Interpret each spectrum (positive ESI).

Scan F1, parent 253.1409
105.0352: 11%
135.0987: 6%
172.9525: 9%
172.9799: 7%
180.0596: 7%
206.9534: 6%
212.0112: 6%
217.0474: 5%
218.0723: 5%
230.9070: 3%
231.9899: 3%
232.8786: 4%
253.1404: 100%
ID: Ion formula C12H22NaO4+; adduct and structure open. This ion alone may not settle the call. It comes off at 308 s.

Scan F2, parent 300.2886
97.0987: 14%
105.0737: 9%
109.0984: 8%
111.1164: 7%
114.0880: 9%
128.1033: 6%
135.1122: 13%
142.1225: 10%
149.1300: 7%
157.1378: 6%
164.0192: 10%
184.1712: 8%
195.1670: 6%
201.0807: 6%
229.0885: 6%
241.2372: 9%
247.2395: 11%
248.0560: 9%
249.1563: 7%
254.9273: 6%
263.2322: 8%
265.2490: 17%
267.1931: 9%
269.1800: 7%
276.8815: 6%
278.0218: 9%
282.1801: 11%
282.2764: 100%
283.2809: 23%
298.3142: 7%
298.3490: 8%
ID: Likely formula C18H37NO2 ([M+H]+, ion C18H38NO2+). It comes off at 345 s.

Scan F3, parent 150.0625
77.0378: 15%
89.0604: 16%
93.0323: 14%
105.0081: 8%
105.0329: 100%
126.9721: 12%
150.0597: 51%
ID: Unknown. It comes off at 346 s.

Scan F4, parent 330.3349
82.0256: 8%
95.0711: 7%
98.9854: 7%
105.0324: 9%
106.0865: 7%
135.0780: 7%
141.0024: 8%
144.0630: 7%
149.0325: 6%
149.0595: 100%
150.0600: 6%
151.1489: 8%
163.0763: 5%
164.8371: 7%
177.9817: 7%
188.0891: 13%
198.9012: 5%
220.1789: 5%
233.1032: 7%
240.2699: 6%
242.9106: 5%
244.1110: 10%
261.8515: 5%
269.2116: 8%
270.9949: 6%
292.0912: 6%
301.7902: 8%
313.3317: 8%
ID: By mass alone: 106.0865 C4H12NO2+. Tentative formulas, best first: C20H44NO2+ (34% of fragment height). It comes off at 348 s.

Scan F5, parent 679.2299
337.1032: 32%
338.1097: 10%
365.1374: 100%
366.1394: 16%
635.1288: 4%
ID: Tentative formulas, best first: C26H39N4O17+ (73% of fragment height). It comes off at 353 s.

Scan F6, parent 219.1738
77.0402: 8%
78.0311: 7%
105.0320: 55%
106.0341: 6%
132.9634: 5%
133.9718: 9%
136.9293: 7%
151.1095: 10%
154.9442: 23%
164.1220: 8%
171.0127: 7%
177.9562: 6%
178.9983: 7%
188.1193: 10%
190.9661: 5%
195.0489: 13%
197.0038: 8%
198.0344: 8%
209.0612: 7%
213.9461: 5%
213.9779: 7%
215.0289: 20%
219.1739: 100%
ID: Best ion formula, uncertain: C15H23O+. This scan alone may not settle the call. It comes off at 360 s.

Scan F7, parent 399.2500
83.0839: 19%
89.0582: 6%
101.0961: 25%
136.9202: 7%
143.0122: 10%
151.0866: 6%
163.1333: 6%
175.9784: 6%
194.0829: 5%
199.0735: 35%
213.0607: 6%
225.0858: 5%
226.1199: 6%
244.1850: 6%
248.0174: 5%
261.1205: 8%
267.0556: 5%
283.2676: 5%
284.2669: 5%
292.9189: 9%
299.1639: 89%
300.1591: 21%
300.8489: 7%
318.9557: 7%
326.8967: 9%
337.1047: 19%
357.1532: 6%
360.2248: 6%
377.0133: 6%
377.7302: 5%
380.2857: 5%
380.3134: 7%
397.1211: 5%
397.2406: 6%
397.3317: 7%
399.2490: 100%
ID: Best ion formula, uncertain: C18H40O7P+. It comes off at 361 s.

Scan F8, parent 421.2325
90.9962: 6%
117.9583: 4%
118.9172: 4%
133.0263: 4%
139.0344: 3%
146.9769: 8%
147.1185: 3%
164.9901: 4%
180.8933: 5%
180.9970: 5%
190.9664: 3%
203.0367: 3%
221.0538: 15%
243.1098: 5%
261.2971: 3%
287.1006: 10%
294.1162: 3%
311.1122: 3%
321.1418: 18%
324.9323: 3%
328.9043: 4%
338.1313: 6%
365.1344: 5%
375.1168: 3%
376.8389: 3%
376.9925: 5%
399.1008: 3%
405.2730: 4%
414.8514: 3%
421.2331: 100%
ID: [M+Na]+ of C18H39O7P; best candidate, uncertain: Tri(butoxyethyl)phosphate, CCCCOCCOP(=O)(OCCOCCCC)OCCOCCCC. It comes off at 361 s.

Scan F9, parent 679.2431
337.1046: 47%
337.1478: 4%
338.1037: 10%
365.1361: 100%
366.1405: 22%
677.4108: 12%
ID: Tentative formulas, best first: C23H44N4O17P+ (72% of fragment height). It comes off at 367 s.

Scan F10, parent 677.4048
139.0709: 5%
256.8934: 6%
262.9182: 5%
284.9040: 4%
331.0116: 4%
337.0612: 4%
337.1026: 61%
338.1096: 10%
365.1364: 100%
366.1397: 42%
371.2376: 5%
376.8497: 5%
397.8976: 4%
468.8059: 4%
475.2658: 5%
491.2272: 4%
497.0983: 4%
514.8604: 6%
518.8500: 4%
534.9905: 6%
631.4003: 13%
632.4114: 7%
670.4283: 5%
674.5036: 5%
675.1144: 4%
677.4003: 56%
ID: Neutral losses: CH2O2 to 631.4003. Tentative formulas, best first: C41H57O8+ (55% of fragment height). It comes off at 369 s.

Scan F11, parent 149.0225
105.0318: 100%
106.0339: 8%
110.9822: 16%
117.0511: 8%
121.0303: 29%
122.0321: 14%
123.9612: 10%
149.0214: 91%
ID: Ion formula C8H5O3+; adduct and structure open. This scan alone may not settle the call. It comes off at 372 s.

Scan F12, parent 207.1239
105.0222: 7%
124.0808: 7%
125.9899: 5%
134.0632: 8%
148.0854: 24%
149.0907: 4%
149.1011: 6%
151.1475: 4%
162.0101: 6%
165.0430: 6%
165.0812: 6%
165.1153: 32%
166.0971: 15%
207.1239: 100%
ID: Best ion formula, uncertain: C10H15N4O+. This scan alone may not settle the call. It comes off at 377 s.

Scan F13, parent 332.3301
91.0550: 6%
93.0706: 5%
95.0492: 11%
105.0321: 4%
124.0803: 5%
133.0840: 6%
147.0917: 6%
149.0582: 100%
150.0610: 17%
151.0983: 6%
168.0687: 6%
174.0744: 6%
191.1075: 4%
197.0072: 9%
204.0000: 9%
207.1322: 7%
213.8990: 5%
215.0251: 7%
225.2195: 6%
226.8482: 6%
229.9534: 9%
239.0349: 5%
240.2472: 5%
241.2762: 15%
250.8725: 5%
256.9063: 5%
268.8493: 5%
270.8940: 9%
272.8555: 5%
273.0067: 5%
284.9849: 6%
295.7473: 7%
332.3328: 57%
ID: Best ion formula, uncertain: C23H42N+. This scan alone may not settle the call. Much of the strong signal is not assigned to this ion. It comes off at 377 s.

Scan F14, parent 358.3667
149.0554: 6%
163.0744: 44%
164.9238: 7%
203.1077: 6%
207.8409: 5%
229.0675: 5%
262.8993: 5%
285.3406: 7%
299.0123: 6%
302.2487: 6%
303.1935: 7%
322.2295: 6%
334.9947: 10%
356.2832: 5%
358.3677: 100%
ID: Ion formula C22H48NO2+; adduct and structure open. This scan alone may not settle the call. It comes off at 386 s.

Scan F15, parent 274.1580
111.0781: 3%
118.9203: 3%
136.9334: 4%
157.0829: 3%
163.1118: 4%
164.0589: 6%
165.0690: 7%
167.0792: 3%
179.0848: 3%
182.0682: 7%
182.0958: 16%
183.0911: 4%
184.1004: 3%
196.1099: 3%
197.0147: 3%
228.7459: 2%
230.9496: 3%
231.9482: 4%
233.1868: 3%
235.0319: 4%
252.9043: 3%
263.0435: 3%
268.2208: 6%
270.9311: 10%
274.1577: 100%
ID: Best ion formula, uncertain: C20H20N+. This scan alone may not settle the call. It comes off at 392 s.

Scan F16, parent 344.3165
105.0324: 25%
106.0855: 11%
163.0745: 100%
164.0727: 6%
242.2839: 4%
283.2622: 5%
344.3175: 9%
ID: Best ion formula, uncertain: C20H42NO3+. It comes off at 392 s.

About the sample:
Mass spectrometer: maXis
Run type: blank
Study: Danone fermentation study
